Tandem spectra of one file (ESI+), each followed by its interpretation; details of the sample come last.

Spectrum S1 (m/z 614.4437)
89.0594	37
133.0858	53 (C6H13O3+)
177.1137	48
227.2008	999 (C14H27O2+)
228.2047	55
337.1038	43
597.4212	154 (C30H61O11+ loss of NH3)
598.4127	36
612.9153	51
614.4446	441 (precursor)
Best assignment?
Tentatively CCCCCCCCCCCC(=O)OCCOCCOCCOCCOCCOCCOCCOCCOCCO or a related isomer (C30H60O11, [M+NH4]+). Likely class: Fatty Acyls. (p = 0.69). Eluted at 391 s.
Structure candidates for C30H60O11 [M+NH4]+, most likely first: CCCCCCCCCCCC(=O)OCCOCCOCCOCCOCCOCCOCCOCCOCCO (69%); none of these (31%)

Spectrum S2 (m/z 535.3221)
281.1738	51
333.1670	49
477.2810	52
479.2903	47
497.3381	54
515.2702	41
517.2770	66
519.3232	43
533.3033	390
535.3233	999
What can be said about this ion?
Candidate ion formulas, none certain: C25H47N2O10+, score 0.09. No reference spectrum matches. Eluted at 265 s.

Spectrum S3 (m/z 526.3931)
133.0856	109 (C6H13O3+)
193.1173	81
199.1326	85 (C11H19O3+)
227.1999	999 (C14H27O2+)
228.2034	221
247.2075	82
255.2361	142
509.3701	175 (C26H53O9+ loss of NH3)
524.3557	75
526.3926	201 (precursor)
Annotation?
Tentatively CCCCCCCCCCCC(=O)OCCOCCOCCOCCOCCOCCOCCO or a related isomer (C26H52O9, [M+NH4]+). This scan alone may not settle the call. (p = 0.66). Eluted at 393 s.
Structure candidates for C26H52O9 [M+NH4]+, most likely first: CCCCCCCCCCCC(=O)OCCOCCOCCOCCOCCOCCOCCO (66%); none of these (34%)

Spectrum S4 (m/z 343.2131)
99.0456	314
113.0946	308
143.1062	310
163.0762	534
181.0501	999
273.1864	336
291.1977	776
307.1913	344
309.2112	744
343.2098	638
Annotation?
Best ion formula, uncertain: C18H31O6+. This scan alone may not settle the call. Eluted at 224 s.

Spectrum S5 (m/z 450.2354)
155.0703	221 (C8H11O3+)
173.0820	140 (C11H11NO+•)
217.1060	97 (C10H17O5+)
227.1279	85 (C12H19O4+)
335.1830	143 (C19H27O5+)
389.1836	97
413.2194	121
433.2073	999 (C20H33O10+ loss of NH3)
434.2109	271
450.2363	220 (precursor)
What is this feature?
Best ion formula, uncertain: C20H36NO10+. (p = 0.51). Eluted at 254 s.

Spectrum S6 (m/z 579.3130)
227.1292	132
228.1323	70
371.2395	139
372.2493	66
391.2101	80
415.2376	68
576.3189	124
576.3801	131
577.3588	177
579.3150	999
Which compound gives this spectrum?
Formula: undetermined. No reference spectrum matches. Eluted at 393 s.

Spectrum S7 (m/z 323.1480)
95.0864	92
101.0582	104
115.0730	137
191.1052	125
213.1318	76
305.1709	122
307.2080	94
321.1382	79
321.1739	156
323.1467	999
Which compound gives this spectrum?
Best ion formula, uncertain: C15H24NaO6+. The call may need more than this one scan. Eluted at 217 s.

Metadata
Study organism: Homo sapiens
MS platform: maXis
Preparation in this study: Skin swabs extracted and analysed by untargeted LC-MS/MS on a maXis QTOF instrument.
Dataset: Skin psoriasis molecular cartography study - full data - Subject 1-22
